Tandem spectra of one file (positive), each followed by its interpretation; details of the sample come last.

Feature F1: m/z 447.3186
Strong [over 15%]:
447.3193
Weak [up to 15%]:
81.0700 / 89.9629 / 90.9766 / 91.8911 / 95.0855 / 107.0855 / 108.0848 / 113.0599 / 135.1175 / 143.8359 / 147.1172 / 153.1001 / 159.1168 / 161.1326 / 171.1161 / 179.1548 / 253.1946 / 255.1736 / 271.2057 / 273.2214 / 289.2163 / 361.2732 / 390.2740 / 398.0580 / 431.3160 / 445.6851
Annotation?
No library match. Formula: undetermined. Low-mass fragments fit 161.1326 C12H17+, 159.1168 C12H15+, 147.1172 C11H15+, 113.0599 C6H9O2+, 107.0855 C8H11+, 95.0855 C7H11+, 81.0700 C6H9+. RT = 4.5 min

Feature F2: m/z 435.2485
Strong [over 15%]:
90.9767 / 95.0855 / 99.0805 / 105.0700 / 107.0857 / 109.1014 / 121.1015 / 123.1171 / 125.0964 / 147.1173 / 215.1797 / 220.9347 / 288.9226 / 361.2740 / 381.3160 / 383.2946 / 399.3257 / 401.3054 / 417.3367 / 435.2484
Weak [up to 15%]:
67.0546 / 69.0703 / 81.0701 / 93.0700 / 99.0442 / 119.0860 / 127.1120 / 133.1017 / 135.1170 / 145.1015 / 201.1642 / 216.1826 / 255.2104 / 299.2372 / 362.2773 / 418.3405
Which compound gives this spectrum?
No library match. Formula: undetermined. Low-mass fragments fit 147.1173 C11H15+, 145.1015 C11H13+, 135.1170 C10H15+, 133.1017 C10H13+, 127.1120 C8H15O+, 125.0964 C8H13O+, 123.1171 C9H15+, 121.1015 C9H13+, 119.0860 C9H11+, 109.1014 C8H13+, 107.0857 C8H11+, 105.0700 C8H9+, 99.0805 C6H11O+, 99.0442 C5H7O2+, 95.0855 C7H11+, 93.0700 C7H9+, 81.0701 C6H9+, 69.0703 C5H9+, 67.0546 C5H7+. RT = 4.5 min

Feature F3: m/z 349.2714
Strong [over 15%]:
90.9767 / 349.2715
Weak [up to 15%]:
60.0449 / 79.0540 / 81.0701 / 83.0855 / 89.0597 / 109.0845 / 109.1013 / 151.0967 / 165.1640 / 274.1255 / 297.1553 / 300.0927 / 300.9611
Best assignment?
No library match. Formula: undetermined. Low-mass fragments fit 165.1640 C12H21+, 151.0967 C6H15O4+, 109.1013 C8H13+, 89.0597 C4H9O2+, 83.0855 C6H11+, 81.0701 C6H9+, 79.0540 C6H7+, 60.0449 C2H6NO+. RT = 4.6 min

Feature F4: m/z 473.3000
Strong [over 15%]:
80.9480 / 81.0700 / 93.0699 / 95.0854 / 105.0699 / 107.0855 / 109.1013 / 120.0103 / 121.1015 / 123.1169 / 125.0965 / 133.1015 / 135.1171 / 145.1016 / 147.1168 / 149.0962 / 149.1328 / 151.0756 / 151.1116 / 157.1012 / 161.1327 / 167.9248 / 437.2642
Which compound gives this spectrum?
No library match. Formula: undetermined. Low-mass fragments fit 161.1327 C12H17+, 157.1012 C12H13+, 151.1116 C10H15O+, 151.0756 C9H11O2+, 149.1328 C11H17+, 149.0962 C10H13O+, 147.1168 C11H15+, 145.1016 C11H13+, 135.1171 C10H15+, 133.1015 C10H13+, 125.0965 C8H13O+, 123.1169 C9H15+, 121.1015 C9H13+, 109.1013 C8H13+, 107.0855 C8H11+, 105.0699 C8H9+, 95.0854 C7H11+, 93.0699 C7H9+, 81.0700 C6H9+. RT = 4.6 min

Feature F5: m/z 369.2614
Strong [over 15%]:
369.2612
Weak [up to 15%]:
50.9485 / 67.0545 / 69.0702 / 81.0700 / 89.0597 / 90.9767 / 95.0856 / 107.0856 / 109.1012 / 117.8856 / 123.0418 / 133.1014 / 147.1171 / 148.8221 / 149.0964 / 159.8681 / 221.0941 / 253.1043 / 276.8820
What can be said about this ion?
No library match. Formula: undetermined. Low-mass fragments fit 149.0964 C10H13O+, 147.1171 C11H15+, 133.1014 C10H13+, 109.1012 C8H13+, 107.0856 C8H11+, 95.0856 C7H11+, 89.0597 C4H9O2+, 81.0700 C6H9+, 69.0702 C5H9+, 67.0545 C5H7+. RT = 4.6 min

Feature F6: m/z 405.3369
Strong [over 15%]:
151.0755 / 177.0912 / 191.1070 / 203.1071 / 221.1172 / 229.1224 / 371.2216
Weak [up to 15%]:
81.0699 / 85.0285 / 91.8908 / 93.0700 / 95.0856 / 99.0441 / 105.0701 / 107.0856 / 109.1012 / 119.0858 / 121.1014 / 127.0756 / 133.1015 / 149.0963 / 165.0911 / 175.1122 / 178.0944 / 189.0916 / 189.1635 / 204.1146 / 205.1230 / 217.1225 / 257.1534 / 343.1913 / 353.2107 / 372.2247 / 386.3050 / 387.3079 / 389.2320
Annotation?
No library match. Formula: undetermined. Low-mass fragments fit 151.0755 C9H11O2+, 149.0963 C10H13O+, 133.1015 C10H13+, 121.1014 C9H13+, 119.0858 C9H11+, 109.1012 C8H13+, 107.0856 C8H11+, 105.0701 C8H9+, 99.0441 C5H7O2+, 93.0700 C7H9+, 81.0699 C6H9+. RT = 4.7 min

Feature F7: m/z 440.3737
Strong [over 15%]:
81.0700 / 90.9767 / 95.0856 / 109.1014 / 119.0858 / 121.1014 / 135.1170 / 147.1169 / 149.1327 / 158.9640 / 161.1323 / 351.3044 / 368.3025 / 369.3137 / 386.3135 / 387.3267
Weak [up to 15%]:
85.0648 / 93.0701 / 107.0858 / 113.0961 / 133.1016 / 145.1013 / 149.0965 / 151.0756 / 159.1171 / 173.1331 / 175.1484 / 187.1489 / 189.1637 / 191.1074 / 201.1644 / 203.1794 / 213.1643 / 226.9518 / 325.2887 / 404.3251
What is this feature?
Ion formula probably C26H50NO4+. A better scan would help confirm this. (p = 0.81). RT = 4.8 min.
Ranked candidates for C26H46O4 [M+NH4]+: 0.04 CCC1C(O)C2C3CCC(C(C)CCCO)C3(C)CC(O)C2C2(C)CCC(O)CC12; 0.04 CCC1C(C)CC(O)CCCC2CCC3(C)C(C(C)CCC(=O)O)CCC3C2C1O; 0.03 CC(CCC(C)(C)O)C1CCC2C3C(O)CC4CC(O)CCC4(C)C3CC(O)C12C; 0.89 none of these
Annotated peaks: m/z 81.0700 C6H9+; m/z 85.0648 C5H9O+; m/z 93.0701 C7H9+; m/z 95.0856 C7H11+; m/z 107.0858 C8H11+; m/z 109.1014 C8H13+; m/z 113.0961 C7H13O+; m/z 119.0858 C9H11+; m/z 121.1014 C9H13+; m/z 133.1016 C10H13+; m/z 135.1170 C10H15+; m/z 145.1013 C11H13+; m/z 147.1169 C11H15+; m/z 149.0965 C10H13O+; m/z 149.1327 C11H17+; m/z 151.0756 C9H11O2+; m/z 159.1171 C12H15+; m/z 161.1323 C12H17+; m/z 173.1331 C13H17+; m/z 175.1484 C13H19+; m/z 187.1489 C14H19+; m/z 189.1637 C14H21+; m/z 191.1074 C12H15O2+; m/z 201.1644 C15H21+; m/z 203.1794 C15H23+; m/z 213.1643 C16H21+; m/z 325.2887 C24H37+; m/z 351.3044 C26H39+ (loss of H11NO4); m/z 387.3267 C26H43O2+ (loss of 2 H2O + NH3)

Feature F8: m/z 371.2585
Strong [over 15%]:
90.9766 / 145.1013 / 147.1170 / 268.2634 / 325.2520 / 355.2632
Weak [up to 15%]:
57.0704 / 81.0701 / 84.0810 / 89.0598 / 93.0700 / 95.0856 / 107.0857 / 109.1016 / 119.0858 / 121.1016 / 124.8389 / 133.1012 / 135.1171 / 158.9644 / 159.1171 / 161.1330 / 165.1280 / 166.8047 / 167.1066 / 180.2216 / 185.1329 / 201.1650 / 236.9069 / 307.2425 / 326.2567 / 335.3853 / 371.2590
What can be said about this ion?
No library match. Formula: undetermined. Low-mass fragments fit 165.1280 C11H17O+, 161.1330 C12H17+, 159.1171 C12H15+, 147.1170 C11H15+, 145.1013 C11H13+, 135.1171 C10H15+, 133.1012 C10H13+, 121.1016 C9H13+, 119.0858 C9H11+, 109.1016 C8H13+, 107.0857 C8H11+, 95.0856 C7H11+, 93.0700 C7H9+, 89.0598 C4H9O2+, 84.0810 C5H10N+, 81.0701 C6H9+. RT = 4.8 min

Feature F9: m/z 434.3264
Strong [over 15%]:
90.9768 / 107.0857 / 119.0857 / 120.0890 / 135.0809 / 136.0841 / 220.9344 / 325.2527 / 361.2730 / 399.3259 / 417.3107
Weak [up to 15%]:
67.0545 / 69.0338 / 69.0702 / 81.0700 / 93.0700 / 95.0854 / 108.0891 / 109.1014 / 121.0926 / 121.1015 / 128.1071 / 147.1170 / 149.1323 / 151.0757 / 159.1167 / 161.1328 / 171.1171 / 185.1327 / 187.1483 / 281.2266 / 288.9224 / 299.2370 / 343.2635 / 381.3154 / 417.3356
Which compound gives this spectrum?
Ion formula probably C26H44NO4+. (p = 0.78). RT = 4.8 min.
Annotated peaks: m/z 67.0545 C5H7+; m/z 69.0338 C4H5O+; m/z 69.0702 C5H9+; m/z 81.0700 C6H9+; m/z 93.0700 C7H9+; m/z 95.0854 C7H11+; m/z 107.0857 C8H11+; m/z 109.1014 C8H13+; m/z 119.0857 C9H11+; m/z 121.1015 C9H13+; m/z 128.1071 C7H14NO+; m/z 135.0809 C9H11O+; m/z 147.1170 C11H15+; m/z 149.1323 C11H17+; m/z 151.0757 C9H11O2+; m/z 159.1167 C12H15+; m/z 161.1328 C12H17+; m/z 171.1171 C13H15+; m/z 185.1327 C14H17+; m/z 187.1483 C14H19+; m/z 299.2370 C21H31O+; m/z 325.2527 C23H33O+; m/z 343.2635 C23H35O2+ (loss of C3H9NO2)

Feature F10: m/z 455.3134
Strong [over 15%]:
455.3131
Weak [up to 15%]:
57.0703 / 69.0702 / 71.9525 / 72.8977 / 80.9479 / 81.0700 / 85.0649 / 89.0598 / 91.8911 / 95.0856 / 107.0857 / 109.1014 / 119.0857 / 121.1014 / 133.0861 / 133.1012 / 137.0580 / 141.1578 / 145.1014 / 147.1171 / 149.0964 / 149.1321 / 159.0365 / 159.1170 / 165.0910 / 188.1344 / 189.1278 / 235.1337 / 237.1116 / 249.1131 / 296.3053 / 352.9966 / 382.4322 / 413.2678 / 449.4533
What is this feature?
Ion formula probably C27H44NaO4+. (p = 0.68). RT = 4.8 min.
Ranked candidates for C27H44O4 [M+Na]+: 0.10 Calcitetrol, C=C1C(=CC=C2CCCC3(C)C2CCC3C(C)CCC(O)C(C)(C)O)CC(O)CC1O; 0.90 none of these
Annotated peaks: m/z 57.0703 C4H9+; m/z 69.0702 C5H9+; m/z 81.0700 C6H9+; m/z 85.0649 C5H9O+; m/z 95.0856 C7H11+; m/z 107.0857 C8H11+; m/z 109.1014 C8H13+; m/z 119.0857 C9H11+; m/z 121.1014 C9H13+; m/z 133.1012 C10H13+; m/z 137.0580 C6H10NaO2+; m/z 145.1014 C11H13+; m/z 147.1171 C11H15+; m/z 149.0964 C10H13O+; m/z 149.1321 C11H17+; m/z 159.1170 C12H15+; m/z 165.0910 C10H13O2+; m/z 189.1278 C13H17O+; m/z 235.1337 C14H19O3+; m/z 237.1116 C13H17O4+; m/z 249.1131 C14H17O4+; m/z 413.2678 C24H38NaO4+ (loss of C3H6); m/z 455.3131 C27H44NaO4+ (precursor)

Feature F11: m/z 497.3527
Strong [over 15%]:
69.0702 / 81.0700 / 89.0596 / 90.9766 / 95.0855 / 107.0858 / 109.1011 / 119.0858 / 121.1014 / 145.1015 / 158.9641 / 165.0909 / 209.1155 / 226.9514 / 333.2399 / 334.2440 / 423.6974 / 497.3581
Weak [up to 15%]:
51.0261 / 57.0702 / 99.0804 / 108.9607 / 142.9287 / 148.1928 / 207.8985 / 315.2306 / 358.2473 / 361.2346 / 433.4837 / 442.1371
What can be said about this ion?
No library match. Formula: undetermined. Low-mass fragments fit 145.1015 C11H13+, 121.1014 C9H13+, 119.0858 C9H11+, 109.1011 C8H13+, 107.0858 C8H11+, 99.0804 C6H11O+, 95.0855 C7H11+, 89.0596 C4H9O2+, 81.0700 C6H9+, 69.0702 C5H9+, 57.0702 C4H9+. RT = 4.9 min

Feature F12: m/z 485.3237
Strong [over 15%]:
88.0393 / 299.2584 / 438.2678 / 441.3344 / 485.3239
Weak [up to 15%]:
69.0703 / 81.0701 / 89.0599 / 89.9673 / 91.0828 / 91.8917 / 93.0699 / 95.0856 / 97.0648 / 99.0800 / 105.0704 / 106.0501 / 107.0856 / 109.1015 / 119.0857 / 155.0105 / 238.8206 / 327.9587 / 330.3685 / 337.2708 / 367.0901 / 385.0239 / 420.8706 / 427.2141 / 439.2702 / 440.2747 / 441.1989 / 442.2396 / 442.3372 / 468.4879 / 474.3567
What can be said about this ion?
Ion formula probably C28H46NaO5+. This ion alone may not settle the call. (p = 0.72). RT = 4.9 min.
Annotated peaks: m/z 69.0703 C5H9+; m/z 81.0701 C6H9+; m/z 93.0699 C7H9+; m/z 95.0856 C7H11+; m/z 97.0648 C6H9O+; m/z 99.0800 C6H11O+; m/z 105.0704 C8H9+; m/z 107.0856 C8H11+; m/z 109.1015 C8H13+; m/z 119.0857 C9H11+; m/z 299.2584 C18H35O3+; m/z 337.2708 C19H38NaO3+; m/z 441.3344 C27H46NaO3+ (loss of CO2); m/z 485.3239 C28H46NaO5+ (precursor)

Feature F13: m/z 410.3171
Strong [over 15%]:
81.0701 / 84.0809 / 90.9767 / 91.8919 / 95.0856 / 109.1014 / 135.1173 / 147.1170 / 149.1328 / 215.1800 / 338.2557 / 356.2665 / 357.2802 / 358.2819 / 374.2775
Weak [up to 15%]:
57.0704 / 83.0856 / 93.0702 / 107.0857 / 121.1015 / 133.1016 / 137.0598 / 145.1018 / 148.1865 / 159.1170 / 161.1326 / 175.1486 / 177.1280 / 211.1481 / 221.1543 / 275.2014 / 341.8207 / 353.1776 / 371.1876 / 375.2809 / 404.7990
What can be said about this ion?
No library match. Formula: undetermined. Low-mass fragments fit 161.1326 C12H17+, 159.1170 C12H15+, 149.1328 C11H17+, 147.1170 C11H15+, 145.1018 C11H13+, 137.0598 C8H9O2+, 135.1173 C10H15+, 133.1016 C10H13+, 121.1015 C9H13+, 109.1014 C8H13+, 107.0857 C8H11+, 95.0856 C7H11+, 93.0702 C7H9+, 84.0809 C5H10N+, 83.0856 C6H11+, 81.0701 C6H9+, 57.0704 C4H9+. RT = 5.0 min

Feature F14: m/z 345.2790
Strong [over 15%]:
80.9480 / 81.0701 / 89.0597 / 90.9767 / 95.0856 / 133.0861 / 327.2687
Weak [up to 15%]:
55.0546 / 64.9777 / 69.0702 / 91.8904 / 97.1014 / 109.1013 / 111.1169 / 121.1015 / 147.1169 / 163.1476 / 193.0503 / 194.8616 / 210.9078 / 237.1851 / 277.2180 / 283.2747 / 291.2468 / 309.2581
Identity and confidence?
C23H37O2+; most likely C23H36O2 as [M+H]+. No structure assigned. RT = 5.1 min

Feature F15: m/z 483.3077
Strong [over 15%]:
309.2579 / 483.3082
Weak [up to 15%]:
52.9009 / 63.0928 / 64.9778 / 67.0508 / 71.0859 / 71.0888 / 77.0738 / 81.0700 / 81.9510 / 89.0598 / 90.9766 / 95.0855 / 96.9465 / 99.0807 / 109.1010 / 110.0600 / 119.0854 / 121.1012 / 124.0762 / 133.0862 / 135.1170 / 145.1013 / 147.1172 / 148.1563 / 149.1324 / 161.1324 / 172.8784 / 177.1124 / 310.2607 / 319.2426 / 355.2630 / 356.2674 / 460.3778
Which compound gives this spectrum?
Ion formula probably C28H44NaO5+. A better scan would help confirm this. (p = 0.70). RT = 5.3 min.
Annotated peaks: m/z 71.0859 C5H11+; m/z 81.0700 C6H9+; m/z 95.0855 C7H11+; m/z 99.0807 C6H11O+; m/z 109.1010 C8H13+; m/z 119.0854 C9H11+; m/z 121.1012 C9H13+; m/z 135.1170 C10H15+; m/z 145.1013 C11H13+; m/z 147.1172 C11H15+; m/z 149.1324 C11H17+; m/z 161.1324 C12H17+; m/z 309.2579 C23H33+; m/z 355.2630 C24H35O2+; m/z 483.3082 C28H44NaO5+ (precursor)

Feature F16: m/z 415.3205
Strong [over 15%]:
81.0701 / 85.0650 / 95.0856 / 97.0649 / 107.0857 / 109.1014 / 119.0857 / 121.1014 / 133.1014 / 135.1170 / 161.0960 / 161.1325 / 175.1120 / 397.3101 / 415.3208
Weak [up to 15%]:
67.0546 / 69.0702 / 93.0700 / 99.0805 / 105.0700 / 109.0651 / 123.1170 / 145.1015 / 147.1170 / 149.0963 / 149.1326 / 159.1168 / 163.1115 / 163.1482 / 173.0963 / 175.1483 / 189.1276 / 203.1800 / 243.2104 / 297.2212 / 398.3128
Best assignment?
Composition C27H43O3+; not identified further. A better scan would help confirm this. (p = 0.96). RT = 5.3 min.
Annotated peaks: m/z 67.0546 C5H7+; m/z 69.0702 C5H9+; m/z 81.0701 C6H9+; m/z 85.0650 C5H9O+; m/z 93.0700 C7H9+; m/z 95.0856 C7H11+; m/z 97.0649 C6H9O+; m/z 99.0805 C6H11O+; m/z 105.0700 C8H9+; m/z 107.0857 C8H11+; m/z 109.0651 C7H9O+; m/z 109.1014 C8H13+; m/z 119.0857 C9H11+; m/z 121.1014 C9H13+; m/z 123.1170 C9H15+; m/z 133.1014 C10H13+; m/z 135.1170 C10H15+; m/z 145.1015 C11H13+; m/z 147.1170 C11H15+; m/z 149.0963 C10H13O+; m/z 149.1326 C11H17+; m/z 159.1168 C12H15+; m/z 161.0960 C11H13O+; m/z 161.1325 C12H17+; m/z 163.1115 C11H15O+; m/z 163.1482 C12H19+; m/z 173.0963 C12H13O+; m/z 175.1120 C12H15O+; m/z 175.1483 C13H19+; m/z 189.1276 C13H17O+; m/z 203.1800 C15H23+; m/z 243.2104 C18H27+; m/z 297.2212 C21H29O+; m/z 397.3101 C27H41O2+ (loss of H2O); m/z 415.3208 C27H43O3+ (precursor)

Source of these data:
Organism or sample type: Homo sapiens
Acquired on: Q Exactive
Study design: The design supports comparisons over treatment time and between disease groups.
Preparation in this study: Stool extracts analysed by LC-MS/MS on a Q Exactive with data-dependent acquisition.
Clinical group: ulcerative colitis
Material: feces
Time: week 2
Project: Untargeted Metabolomics Samples UCSD
Keywords: untargeted metabolomics, LCMS
Accession: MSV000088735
